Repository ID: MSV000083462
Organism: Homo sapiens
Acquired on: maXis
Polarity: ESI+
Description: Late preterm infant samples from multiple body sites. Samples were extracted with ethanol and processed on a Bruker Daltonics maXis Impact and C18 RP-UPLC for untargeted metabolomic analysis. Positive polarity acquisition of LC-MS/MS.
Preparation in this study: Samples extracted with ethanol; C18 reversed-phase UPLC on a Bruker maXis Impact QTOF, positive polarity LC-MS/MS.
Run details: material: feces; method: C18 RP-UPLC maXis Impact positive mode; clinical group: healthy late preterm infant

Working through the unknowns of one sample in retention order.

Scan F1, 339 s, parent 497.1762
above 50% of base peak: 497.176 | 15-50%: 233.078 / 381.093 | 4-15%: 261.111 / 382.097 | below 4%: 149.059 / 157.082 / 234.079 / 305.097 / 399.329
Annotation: C25H30NaO9+; most likely C25H30O9 as [M+Na]+. No structure assigned. Likely class: Benzene and substituted derivatives. Confidence 0.89.
Fragment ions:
  157.082 = C6H14NaO3+
  233.078 = C11H14NaO4+
  305.097 = C14H18NaO6+
  381.093 = C19H18NaO7+
  497.176 = precursor

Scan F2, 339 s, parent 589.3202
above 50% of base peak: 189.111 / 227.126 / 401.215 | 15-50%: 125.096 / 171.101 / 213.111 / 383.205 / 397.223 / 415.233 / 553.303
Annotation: Ion formula probably C29H49O12+.
Fragment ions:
  125.096 = C8H13O+
  171.101 = C9H15O3+
  189.111 = C9H17O4+
  213.111 = C11H17O4+
  227.126 = C12H19O4+
  383.205 = C20H31O7+
  397.223 = C21H33O7+
  401.215 = C20H33O8+
  415.233 = C21H35O8+
  553.303 = C29H45O10+ (loss of 2 H2O)

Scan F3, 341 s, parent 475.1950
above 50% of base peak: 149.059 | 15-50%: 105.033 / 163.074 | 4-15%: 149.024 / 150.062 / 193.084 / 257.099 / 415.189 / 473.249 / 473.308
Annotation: C25H31O9+; most likely C25H30O9 as [M+H]+. No structure assigned. Likely class: Benzene and substituted derivatives. This ion alone may not settle the call. Confidence 0.82.
Fragment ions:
  105.033 = C7H5O+
  149.024 = C8H5O3+
  149.059 = C9H9O2+
  193.084 = C11H13O3+
  257.099 = C19H13O+

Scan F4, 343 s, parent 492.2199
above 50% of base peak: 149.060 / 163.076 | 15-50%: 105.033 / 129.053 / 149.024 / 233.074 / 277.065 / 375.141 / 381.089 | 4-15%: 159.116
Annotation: Ion formula probably C25H34NO9+. This ion alone may not settle the call. Confidence 0.58.
Fragment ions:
  105.033 = C7H5O+
  129.053 = C6H9O3+
  149.024 = C8H5O3+
  149.060 = C9H9O2+
  159.116 = C12H15+
  163.076 = C10H11O2+
  375.141 = C20H23O7+

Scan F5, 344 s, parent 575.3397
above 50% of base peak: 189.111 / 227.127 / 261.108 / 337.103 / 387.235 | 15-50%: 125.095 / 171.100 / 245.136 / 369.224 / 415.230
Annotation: Ion formula probably C29H51O11+. Confidence 0.72.
Fragment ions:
  125.095 = C8H13O+
  171.100 = C9H15O3+
  189.111 = C9H17O4+
  227.127 = C12H19O4+
  245.136 = C12H21O5+
  369.224 = C20H33O6+
  387.235 = C20H35O7+
  415.230 = C21H35O8+

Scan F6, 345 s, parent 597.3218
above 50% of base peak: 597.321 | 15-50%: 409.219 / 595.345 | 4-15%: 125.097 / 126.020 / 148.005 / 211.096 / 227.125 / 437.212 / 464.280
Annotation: Ion formula probably C29H50NaO11+. This scan alone may not settle the call. Confidence 0.89.
Fragment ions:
  125.097 = C8H13O+
  227.125 = C10H20NaO4+
  437.212 = C21H34NaO8+
  597.321 = precursor

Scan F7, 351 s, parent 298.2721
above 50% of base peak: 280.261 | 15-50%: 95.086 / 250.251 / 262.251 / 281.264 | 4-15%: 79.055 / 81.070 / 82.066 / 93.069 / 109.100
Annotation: C18H36NO2+; most likely C18H35NO2 as [M+H]+. No structure assigned. This scan alone may not settle the call. Confidence 0.77.
Fragment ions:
  79.055 = C6H7+
  81.070 = C6H9+
  82.066 = C5H8N+
  93.069 = C7H9+
  95.086 = C7H11+
  109.100 = C8H13+
  250.251 = C17H32N+ (loss of CH4O2)
  262.251 = C18H32N+ (loss of 2 H2O)
  280.261 = C18H34NO+ (loss of H2O)

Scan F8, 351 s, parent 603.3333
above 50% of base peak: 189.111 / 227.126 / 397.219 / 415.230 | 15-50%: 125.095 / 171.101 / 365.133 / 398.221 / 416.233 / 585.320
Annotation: Ion formula probably C30H49O12+. What was isolated is the M+2 isotope of that ion. Confidence 0.67.

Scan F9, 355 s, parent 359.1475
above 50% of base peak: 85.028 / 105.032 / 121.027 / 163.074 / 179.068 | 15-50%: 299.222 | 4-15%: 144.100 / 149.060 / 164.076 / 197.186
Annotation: C20H23O6+; most likely C20H22O6 as [M+H]+. No structure assigned. Likely class: Benzene and substituted derivatives. This scan alone may not settle the call. Confidence 0.82.
Fragment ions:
  85.028 = C4H5O2+
  105.032 = C7H5O+
  121.027 = C7H5O2+
  149.060 = C9H9O2+

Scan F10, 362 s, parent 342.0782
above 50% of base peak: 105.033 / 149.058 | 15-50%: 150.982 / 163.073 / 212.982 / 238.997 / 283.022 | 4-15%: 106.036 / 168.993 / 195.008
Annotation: Reads as calcium adduct ion (CaC17H19N2OCl+). Confidence 0.55.

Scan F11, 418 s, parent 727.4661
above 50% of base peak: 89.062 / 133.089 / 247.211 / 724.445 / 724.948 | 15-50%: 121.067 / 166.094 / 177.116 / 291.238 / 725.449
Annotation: Ion formula probably C37H68NaO12+. This ion alone may not settle the call.

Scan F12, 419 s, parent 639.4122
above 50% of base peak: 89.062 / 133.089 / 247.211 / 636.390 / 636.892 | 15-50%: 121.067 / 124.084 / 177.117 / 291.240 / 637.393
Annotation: Ion formula probably C33H60NaO10+. This scan alone may not settle the call.

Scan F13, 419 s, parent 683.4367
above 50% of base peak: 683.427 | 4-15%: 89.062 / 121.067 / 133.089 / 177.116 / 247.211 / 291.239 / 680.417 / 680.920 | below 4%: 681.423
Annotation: Ion formula probably C35H64NaO11+. This scan alone may not settle the call.

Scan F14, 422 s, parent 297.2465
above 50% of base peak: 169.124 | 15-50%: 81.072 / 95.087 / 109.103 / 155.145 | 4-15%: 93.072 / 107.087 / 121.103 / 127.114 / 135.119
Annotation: Ion formula probably C18H33O3+. This scan alone may not settle the call. Confidence 0.77.
Fragment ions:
  81.072 = C6H9+
  93.072 = C7H9+
  95.087 = C7H11+
  107.087 = C8H11+
  109.103 = C8H13+
  121.103 = C9H13+
  127.114 = C8H15O+
  155.145 = C10H19O+
  169.124 = C10H17O2+

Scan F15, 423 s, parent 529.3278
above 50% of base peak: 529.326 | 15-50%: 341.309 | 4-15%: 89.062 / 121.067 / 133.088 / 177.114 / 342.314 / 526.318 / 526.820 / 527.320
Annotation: Ion formula probably C26H51NaO7P+. This ion alone may not settle the call. Confidence 0.76.
Fragment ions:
  121.067 = C8H9O+
  341.309 = C21H41O3+

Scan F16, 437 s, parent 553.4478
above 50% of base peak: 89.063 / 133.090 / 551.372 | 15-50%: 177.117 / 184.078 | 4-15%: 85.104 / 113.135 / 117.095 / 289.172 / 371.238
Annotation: Ion formula probably C28H61N2O8+. This ion alone may not settle the call. Confidence 0.54.
Fragment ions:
  113.135 = C8H17+
  184.078 = C12H10NO+
  371.238 = C15H35N2O8+

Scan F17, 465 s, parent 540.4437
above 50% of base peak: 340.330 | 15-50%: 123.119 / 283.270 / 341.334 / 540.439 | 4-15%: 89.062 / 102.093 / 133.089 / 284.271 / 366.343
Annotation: Ion formula probably C28H62NO8+. This scan alone may not settle the call.

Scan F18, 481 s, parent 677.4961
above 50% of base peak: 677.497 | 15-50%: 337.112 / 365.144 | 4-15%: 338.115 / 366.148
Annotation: Ion formula probably C38H70NaO8+. This ion alone may not settle the call.

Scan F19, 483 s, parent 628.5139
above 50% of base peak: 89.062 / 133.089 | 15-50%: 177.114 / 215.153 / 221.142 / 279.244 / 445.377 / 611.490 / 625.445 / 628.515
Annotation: Ion formula probably C36H70NO7+. Confidence 0.55.
Fragment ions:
  611.490 = C36H67O7+ (loss of NH3)
  628.515 = precursor

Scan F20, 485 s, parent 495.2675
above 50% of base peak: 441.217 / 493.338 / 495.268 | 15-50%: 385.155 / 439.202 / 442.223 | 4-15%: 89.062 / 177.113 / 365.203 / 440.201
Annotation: Ion formula probably C30H40O4P+. This scan alone may not settle the call.

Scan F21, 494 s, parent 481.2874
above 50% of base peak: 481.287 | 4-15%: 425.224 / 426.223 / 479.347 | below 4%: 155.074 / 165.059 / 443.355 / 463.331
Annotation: Ion formula probably C32H37N2O2+. This scan alone may not settle the call. Confidence 0.71.
Fragment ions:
  425.224 = C28H29N2O2+ (loss of C4H8)
  481.287 = precursor
Possible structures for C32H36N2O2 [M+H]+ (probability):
  4-[4-(4-butoxyanilino)phenyl]-N-(4-butoxyphenyl)aniline, CCCCOc1ccc(Nc2ccc(-c3ccc(Nc4ccc(OCCCC)cc4)cc3)cc2)cc1: 6%
  CCCCn1c2cc3c(=O)c4c(C)cc(C)cc4n(CCCC)c3cc2c(=O)c2c(C)cc(C)cc21: 5%
  2,5,9-tributyl-12H-quinolino[2,3-b]acridine-7,14-dione, CCCCc1ccc2[nH]c3cc4c(=O)c5cc(CCCC)ccc5n(CCCC)c4cc3c(=O)c2c1: 3%
  not listed: 86%

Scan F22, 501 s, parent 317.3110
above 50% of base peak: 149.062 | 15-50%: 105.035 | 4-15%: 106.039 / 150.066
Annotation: Ion formula probably C19H41O3+. Some main peaks are unassigned, so the spectrum may be mixed.

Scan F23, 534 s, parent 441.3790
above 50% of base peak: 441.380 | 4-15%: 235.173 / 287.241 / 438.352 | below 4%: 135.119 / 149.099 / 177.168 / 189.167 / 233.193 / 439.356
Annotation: Ion formula probably C30H49O2+. This scan alone may not settle the call. Confidence 0.74.
Fragment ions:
  135.119 = C10H15+
  233.193 = C16H25O+
  235.173 = C15H23O2+
  287.241 = C20H31O+
Possible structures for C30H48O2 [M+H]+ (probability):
  11-oxo-alpha-amyrin, CC1CCC2(C)CCC3(C)C(=CC(=O)C4C5(C)CCC(O)C(C)(C)C5CCC43C)C2C1C: 9%
  11-oxo-beta-amyrin, CC1(C)CCC2(C)CCC3(C)C(=CC(=O)C4C5(C)CCC(O)C(C)(C)C5CCC43C)C2C1: 7%
  not listed: 84%

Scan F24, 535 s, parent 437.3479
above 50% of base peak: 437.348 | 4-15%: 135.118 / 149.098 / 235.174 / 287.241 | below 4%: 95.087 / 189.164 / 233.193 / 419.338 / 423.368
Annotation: Composition C30H45O2+; not identified further. This scan alone may not settle the call. Confidence 0.91.
Fragment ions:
  95.087 = C7H11+
  135.118 = C10H15+
  149.098 = C10H13O+
  189.164 = C14H21+
  233.193 = C16H25O+
  287.241 = C20H31O+
  437.348 = precursor

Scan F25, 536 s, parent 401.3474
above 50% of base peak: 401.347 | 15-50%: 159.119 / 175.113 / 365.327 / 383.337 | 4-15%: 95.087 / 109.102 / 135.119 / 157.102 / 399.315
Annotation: C27H45O2+; most likely C27H44O2 as [M+H]+. No structure assigned. This scan alone may not settle the call. Confidence 0.77.
Fragment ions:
  95.087 = C7H11+
  109.102 = C8H13+
  135.119 = C10H15+
  157.102 = C12H13+
  159.119 = C12H15+
  175.113 = C12H15O+
  401.347 = precursor
Possible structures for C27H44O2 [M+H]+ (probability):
  7-Oxocholesterol, CC(C)CCCC(C)C1CCC2C3C(=O)C=C4CC(O)CCC4(C)C3CCC12C: 37%
  CC(C)CCCC(C)C1CC(O)C2C3CC=C4CC(=O)CCC4(C)C3CCC12C: 7%
  CC(C)CCCC(C)C1CCC2C3=C(C(=O)CC21C)C1(C)CCC(O)CC1CC3: 4%
  CC(C)CCCC(C)C1CCC2C3C(=O)C=C4CCCC(O)C4(C)C3CCC12C: 3%
  not listed: 49%

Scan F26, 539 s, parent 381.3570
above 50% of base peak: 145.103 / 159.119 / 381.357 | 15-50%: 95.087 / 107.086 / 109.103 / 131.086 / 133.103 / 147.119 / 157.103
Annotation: C28H45+; most likely C28H48O2 as [M+H-2H2O]+. No structure assigned. Confidence 0.72.
Fragment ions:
  95.087 = C7H11+
  107.086 = C8H11+
  109.103 = C8H13+
  131.086 = C10H11+
  133.103 = C10H13+
  145.103 = C11H13+
  147.119 = C11H15+
  157.103 = C12H13+
  159.119 = C12H15+
  381.357 = precursor

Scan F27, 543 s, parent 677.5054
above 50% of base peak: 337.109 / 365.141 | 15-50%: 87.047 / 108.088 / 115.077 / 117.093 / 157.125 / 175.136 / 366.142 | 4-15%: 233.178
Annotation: Ion formula probably C37H70N2NaO7+. This scan alone may not settle the call.

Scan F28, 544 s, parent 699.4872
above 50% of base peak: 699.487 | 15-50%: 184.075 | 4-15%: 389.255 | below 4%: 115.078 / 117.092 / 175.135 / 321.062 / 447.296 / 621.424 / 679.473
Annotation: A weak lead: PC 30:4, C38H68NO8P, [M+H]+. What was isolated is the M+1 isotope of that ion. Confidence 0.56.

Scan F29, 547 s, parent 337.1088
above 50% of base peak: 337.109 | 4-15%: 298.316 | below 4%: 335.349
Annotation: Ion formula probably C18H18NaO5+. This scan alone may not settle the call.

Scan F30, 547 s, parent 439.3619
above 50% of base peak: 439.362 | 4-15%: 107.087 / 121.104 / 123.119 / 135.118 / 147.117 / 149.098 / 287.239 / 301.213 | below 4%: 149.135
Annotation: Ion formula probably C30H47O2+. This scan alone may not settle the call. Confidence 0.86.
Fragment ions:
  107.087 = C8H11+
  123.119 = C9H15+
  135.118 = C10H15+
  147.117 = C11H15+
  149.098 = C10H13O+
  287.239 = C20H31O+
  439.362 = precursor
Possible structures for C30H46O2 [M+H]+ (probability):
  CC1(C)C=C2C3CC(=O)C4C5(C)CCC(=O)C(C)(C)C5CCC4(C)C3(C)CCC2(C)CC1: 5%
  CC1(CO)CCC2(C)CCC3(C)C(=CC(=O)C4C5(C)CC=CC(C)(C)C5CCC43C)C2C1: 4%
  CC1=CCC2(C)CCC3(C)C(=CC(=O)C4C5(C)CCC(O)C(C)(C)C5CCC43C)C2C1C: 4%
  not listed: 87%

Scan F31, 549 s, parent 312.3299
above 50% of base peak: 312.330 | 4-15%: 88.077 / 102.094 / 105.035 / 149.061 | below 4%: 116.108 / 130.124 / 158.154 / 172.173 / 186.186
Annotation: C20H42NO+; most likely C20H41NO as [M+H]+. No structure assigned.

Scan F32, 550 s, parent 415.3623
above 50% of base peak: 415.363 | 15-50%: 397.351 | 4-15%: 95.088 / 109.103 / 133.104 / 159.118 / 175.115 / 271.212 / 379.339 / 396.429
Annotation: Ion formula probably C28H47O2+. This scan alone may not settle the call. Confidence 0.87.
Fragment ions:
  109.103 = C8H13+
  159.118 = C12H15+
  379.339 = C28H43+ (loss of 2 H2O)
  397.351 = C28H45O+ (loss of H2O)
  415.363 = precursor
Possible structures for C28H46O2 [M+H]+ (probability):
  CC(C)C(C)CCC(C)C1CCC2C3C(C=O)=C4CC(O)CCC4(C)C3CCC12C: 15%
  7-Ketocampesterol, CC(C)C(C)CCC(C)C1CCC2C3C(=O)C=C4CC(O)CCC4(C)C3CCC12C: 11%
  CCC(CCCC1CCC2C3C(=O)C=C4CC(O)CCC4(C)C3CCC12C)C(C)C: 8%
  CC(CCCC(C)(C)C)C1CCC2C3C(=O)C=C4CC(O)CCC4(C)C3CCC12C: 5%
  C=C1C(=CC=C2CCCC3(C)C2CCC3C(C)CCC(C)C(C)C)CC(O)CC1O: 4%
  not listed: 57%

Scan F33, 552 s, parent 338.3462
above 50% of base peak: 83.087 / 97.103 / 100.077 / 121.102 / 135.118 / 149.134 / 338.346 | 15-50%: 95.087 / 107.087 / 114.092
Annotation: C22H44NO+; most likely C22H43NO as [M+H]+. No structure assigned. Likely class: Fatty Acyls. Confidence 0.96.
Fragment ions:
  83.087 = C6H11+
  95.087 = C7H11+
  97.103 = C7H13+
  100.077 = C5H10NO+
  107.087 = C8H11+
  114.092 = C6H12NO+
  121.102 = C9H13+
  135.118 = C10H15+
  149.134 = C11H17+
  338.346 = precursor

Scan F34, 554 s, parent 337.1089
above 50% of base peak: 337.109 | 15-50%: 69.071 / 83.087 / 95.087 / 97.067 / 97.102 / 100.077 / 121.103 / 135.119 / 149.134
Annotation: Ion formula probably C18H18NaO5+. This scan alone may not settle the call.
